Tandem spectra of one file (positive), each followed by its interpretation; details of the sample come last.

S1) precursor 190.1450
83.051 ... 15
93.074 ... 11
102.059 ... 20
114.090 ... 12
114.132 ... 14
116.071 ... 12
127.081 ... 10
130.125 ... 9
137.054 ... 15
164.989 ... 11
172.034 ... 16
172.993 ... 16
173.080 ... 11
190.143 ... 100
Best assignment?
Losses from the precursor: C2H4O2 to 130.125. Fragments with one fitting formula: 116.071 C5H10NO2+. No formula scored well. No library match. Eluted at 59 s.

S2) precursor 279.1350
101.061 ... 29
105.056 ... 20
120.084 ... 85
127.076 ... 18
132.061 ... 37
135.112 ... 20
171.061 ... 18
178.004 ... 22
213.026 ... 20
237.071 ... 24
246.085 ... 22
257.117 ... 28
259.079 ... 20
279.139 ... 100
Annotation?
Fragments with one fitting formula: 135.112 C5H15N2O2+, 101.061 C5H9O2+. No formula scored well. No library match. Eluted at 67 s.

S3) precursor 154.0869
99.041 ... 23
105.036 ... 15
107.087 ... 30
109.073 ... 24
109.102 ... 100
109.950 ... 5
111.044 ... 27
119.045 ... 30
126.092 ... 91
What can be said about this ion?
Losses from the precursor: CO to 126.092. Fragments with one fitting formula: 107.087 C8H11+. No formula scored well. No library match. Eluted at 86 s.

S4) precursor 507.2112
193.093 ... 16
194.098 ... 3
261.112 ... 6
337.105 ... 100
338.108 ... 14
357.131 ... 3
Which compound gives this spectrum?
Candidate ion formulas, none certain: C28H31N2O7+ 0.08. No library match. Eluted at 86 s.

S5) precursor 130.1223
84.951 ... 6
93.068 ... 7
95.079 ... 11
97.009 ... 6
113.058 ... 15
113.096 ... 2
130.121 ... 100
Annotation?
Best ion formula, uncertain: C7H16NO+. Eluted at 89 s.

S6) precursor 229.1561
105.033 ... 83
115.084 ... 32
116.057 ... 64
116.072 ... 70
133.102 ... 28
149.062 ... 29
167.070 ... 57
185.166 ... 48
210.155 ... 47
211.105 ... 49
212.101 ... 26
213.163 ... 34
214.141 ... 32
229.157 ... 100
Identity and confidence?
Best ion formula, uncertain: C11H21N2O3+. This scan alone may not settle the call. Eluted at 101 s.

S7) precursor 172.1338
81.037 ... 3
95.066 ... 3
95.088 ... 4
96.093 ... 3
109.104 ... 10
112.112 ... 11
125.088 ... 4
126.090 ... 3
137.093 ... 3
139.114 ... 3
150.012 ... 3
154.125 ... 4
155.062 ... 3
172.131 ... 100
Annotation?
Fragments with one fitting formula: 112.112 C7H14N+. No formula scored well. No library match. Eluted at 123 s.

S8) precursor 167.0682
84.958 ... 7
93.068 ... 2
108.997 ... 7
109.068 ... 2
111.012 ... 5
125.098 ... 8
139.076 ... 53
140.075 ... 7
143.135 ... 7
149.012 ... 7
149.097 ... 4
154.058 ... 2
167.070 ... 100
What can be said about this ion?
Best ion formula, uncertain: C9H11O3+. This scan alone may not settle the call. Eluted at 124 s.
Peak assignments: 167.070: precursor | 139.076: C8H11O2+ (CO lost) | 93.068: C7H9+ (C2H2O3 lost)

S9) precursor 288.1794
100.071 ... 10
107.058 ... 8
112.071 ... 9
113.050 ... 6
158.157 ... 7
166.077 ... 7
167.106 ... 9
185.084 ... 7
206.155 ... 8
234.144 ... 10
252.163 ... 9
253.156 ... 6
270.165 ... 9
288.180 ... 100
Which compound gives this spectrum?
Ion formula C14H26NO5+; adduct and structure open. This scan alone may not settle the call. Eluted at 131 s.

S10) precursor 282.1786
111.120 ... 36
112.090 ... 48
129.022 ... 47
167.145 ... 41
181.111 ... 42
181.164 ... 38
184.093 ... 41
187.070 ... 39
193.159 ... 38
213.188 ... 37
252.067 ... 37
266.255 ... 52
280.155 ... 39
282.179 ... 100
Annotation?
Best ion formula, uncertain: C14H24N3O3+. This scan alone may not settle the call. Some main peaks are unassigned, so the spectrum may be mixed. Eluted at 141 s.

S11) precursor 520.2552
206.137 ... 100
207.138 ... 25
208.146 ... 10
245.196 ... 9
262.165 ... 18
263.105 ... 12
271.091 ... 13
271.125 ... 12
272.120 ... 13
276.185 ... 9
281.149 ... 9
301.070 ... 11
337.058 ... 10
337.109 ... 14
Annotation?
Candidate ion formulas, none certain: C28H39KN3O4+ 0.62. The first would be C28H39N3O4 as [M+K]+. If C28H39KN3O4+: main product ions: 337.058 C16H14KN2O4+, 276.185 C14H27KN3+, 272.120 C18H14N3+, 271.125 C19H15N2+, 271.091 C18H16K+, 206.137 C9H20NO4+. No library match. Eluted at 141 s.

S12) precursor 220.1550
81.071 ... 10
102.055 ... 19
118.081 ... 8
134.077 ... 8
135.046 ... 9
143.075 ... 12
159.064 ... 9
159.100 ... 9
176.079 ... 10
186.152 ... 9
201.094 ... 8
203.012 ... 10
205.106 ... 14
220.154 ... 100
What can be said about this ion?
Best ion formula, uncertain: C10H22NO4+. This scan alone may not settle the call. Eluted at 145 s.

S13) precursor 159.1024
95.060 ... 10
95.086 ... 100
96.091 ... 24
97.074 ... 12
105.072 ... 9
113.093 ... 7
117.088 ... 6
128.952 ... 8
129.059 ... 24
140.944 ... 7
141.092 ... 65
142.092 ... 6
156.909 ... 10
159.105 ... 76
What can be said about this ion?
Losses from the precursor: H2O to 141.092, CH2O2 + H2O to 95.086. Candidate ion formulas, none certain: C8H15O3+ 0.59. The first would be C8H14O3 as [M+H]+. If C8H15O3+: fragment formulas: 141.092 C8H13O2+, 95.086 C7H11+. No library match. Eluted at 166 s.

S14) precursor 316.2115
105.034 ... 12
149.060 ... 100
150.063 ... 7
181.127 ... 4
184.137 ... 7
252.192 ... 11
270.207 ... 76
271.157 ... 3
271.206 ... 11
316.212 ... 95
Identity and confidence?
Best ion formula, uncertain: C16H30NO5+. Eluted at 176 s.
Peak assignments: 316.212: precursor | 270.207: C15H28NO3+ (CH2O2 lost) | 149.060: C9H9O2+ | 105.034: C7H5O+

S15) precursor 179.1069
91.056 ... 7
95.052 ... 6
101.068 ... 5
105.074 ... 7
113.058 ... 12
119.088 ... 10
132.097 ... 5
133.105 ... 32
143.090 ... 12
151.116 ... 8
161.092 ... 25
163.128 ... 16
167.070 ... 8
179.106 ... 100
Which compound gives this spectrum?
Best ion formula, uncertain: C11H15O2+. Eluted at 183 s.

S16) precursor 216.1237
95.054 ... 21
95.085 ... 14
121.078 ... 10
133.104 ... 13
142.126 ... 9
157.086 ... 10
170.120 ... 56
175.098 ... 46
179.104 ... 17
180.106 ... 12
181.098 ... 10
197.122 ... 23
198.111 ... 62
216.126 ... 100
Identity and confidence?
Best ion formula, uncertain: C10H18NO4+. Eluted at 188 s.

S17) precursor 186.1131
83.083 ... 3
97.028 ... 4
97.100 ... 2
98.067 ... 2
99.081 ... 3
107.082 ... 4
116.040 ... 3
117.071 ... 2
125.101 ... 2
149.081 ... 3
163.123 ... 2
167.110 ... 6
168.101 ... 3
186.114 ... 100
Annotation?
Best ion formula, uncertain: C9H16NO3+. This scan alone may not settle the call. Eluted at 189 s.

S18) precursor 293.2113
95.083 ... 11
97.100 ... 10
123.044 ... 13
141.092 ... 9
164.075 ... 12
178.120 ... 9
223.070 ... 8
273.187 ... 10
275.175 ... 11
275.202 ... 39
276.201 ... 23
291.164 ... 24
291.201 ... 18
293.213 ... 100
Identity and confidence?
Best ion formula, uncertain: C18H29O3+. Eluted at 218 s.

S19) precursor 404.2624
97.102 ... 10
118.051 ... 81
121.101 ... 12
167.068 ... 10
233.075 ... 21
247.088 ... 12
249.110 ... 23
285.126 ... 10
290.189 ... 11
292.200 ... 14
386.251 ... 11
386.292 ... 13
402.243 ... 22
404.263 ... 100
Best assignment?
Losses from the precursor: H2O to 386.251. Fragments with one fitting formula: 97.102 C7H13+. No formula scored well. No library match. Eluted at 222 s.

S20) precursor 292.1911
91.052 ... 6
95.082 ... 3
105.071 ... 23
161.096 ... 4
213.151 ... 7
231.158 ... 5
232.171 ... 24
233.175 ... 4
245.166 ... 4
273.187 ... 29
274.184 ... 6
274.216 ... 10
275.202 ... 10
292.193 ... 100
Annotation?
Best ion formula, uncertain: C17H26NO3+. Eluted at 226 s.

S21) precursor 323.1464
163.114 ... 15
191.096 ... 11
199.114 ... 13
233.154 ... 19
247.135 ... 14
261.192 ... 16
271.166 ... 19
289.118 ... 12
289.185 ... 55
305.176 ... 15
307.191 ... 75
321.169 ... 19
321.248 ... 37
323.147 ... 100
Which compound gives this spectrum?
Best ion formula, uncertain: C15H24NaO6+. This spectrum alone may not be enough to confirm it. Some main peaks are unassigned, so the spectrum may be mixed. Eluted at 232 s.

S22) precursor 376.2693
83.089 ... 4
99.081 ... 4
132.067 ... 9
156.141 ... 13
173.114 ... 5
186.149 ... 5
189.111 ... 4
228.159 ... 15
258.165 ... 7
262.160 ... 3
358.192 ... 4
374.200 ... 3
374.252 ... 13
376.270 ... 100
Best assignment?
No formula scored well. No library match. Eluted at 233 s.

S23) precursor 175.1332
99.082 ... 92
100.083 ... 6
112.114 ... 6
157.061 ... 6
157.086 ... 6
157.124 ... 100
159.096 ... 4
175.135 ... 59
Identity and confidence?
Ion C9H19O3+, likely [M+H]+ of C9H18O3; structure open. This scan alone may not settle the call. Eluted at 240 s.
Peak assignments: 175.135: precursor | 157.124: C9H17O2+ (H2O lost) | 99.082: C6H11O+ (C3H8O2 lost)

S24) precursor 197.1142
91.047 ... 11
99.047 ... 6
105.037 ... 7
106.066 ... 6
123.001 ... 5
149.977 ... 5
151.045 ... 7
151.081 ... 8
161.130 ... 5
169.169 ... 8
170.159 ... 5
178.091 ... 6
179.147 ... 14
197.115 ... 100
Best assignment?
No formula scored well. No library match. Eluted at 240 s.

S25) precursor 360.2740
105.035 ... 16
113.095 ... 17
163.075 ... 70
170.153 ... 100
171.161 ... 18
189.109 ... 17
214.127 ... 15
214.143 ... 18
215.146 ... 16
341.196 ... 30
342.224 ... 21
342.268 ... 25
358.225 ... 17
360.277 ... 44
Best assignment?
Best ion formula, uncertain: C19H38NO5+. This scan alone may not settle the call. Eluted at 253 s.
Peak assignments: 360.277: precursor | 342.268: C19H36NO4+ (H2O lost) | 214.143: C11H20NO3+ | 170.153: C10H20NO+ | 163.075: C10H11O2+ | 113.095: C7H13O+ | 105.035: C7H5O+

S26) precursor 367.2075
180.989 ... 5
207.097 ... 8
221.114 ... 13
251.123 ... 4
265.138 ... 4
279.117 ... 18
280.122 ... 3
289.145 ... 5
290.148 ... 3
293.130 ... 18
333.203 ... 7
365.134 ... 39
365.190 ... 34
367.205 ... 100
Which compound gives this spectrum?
Best ion formula, uncertain: C18H32NaO6+. This spectrum alone may not be enough to confirm it. Eluted at 268 s.

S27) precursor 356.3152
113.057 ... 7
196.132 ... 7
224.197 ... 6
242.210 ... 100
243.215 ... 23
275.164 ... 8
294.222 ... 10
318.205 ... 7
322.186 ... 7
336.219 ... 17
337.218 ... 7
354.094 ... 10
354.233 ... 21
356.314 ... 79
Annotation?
Best ion formula, uncertain: C21H42NO3+. Eluted at 276 s.
Peak assignments: 356.314: precursor | 242.210: C14H28NO2+

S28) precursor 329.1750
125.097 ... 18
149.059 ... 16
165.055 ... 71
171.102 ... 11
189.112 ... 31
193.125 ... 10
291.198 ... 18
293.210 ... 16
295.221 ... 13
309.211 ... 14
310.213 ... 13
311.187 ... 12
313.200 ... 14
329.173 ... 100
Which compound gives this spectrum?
Best ion formula, uncertain: C20H25O4+. Eluted at 282 s.

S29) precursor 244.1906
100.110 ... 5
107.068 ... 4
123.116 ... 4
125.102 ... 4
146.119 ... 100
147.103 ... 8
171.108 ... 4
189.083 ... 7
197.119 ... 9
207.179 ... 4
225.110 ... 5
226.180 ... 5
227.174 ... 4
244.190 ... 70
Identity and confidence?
Ion C13H26NO3+, likely [M+H]+ of C13H25NO3; structure open. Eluted at 284 s.
Peak assignments: 244.190: precursor | 226.180: C13H24NO2+ (H2O lost) | 147.103: C7H15O3+ (C6H11N lost) | 146.119: C7H16NO2+ (C6H10O lost)

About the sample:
Sample origin: Homo sapiens
Mass spectrometer: maXis
Clinical group: deceased
Extract: 80% methanol
Method: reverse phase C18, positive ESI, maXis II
Material: skin swab
Treatment: decomposition of donor body outdoors
Title: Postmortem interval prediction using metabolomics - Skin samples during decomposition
